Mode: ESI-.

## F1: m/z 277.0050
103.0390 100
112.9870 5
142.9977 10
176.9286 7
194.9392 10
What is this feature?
Tentative formulas, best first: C9H10ClN2O4S-, score 0.42; C6H13O8S2-, score 0.26. tR 282 s. Energy setting: 30.

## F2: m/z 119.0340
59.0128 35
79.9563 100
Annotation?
Best ion formula, uncertain: C4H7O4-. This scan alone may not settle the call. tR 281 s. Energy setting: 30.

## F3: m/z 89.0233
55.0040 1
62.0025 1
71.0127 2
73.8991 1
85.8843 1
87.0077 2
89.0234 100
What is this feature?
Ion C3H5O3-, likely [M-H]- of C3H6O3; structure open. tR 281 s. Energy setting: 30.

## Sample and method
Organism or sample type: Mus musculus
Acquired on: Thermo Q Exactive HF-X Orbitrap
Preparation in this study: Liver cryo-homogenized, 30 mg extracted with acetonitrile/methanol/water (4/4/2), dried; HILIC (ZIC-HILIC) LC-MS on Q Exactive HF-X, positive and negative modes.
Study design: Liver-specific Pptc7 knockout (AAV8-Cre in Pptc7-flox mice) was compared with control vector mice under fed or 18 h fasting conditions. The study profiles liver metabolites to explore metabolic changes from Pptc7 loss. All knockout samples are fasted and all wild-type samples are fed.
Method: HILIC negative mode
Material: Liver
Treatment: fasting 18 h
Genotype: hepatic Pptc7 knockout
Extract: acetonitrile/methanol/water 4/4/2
Title: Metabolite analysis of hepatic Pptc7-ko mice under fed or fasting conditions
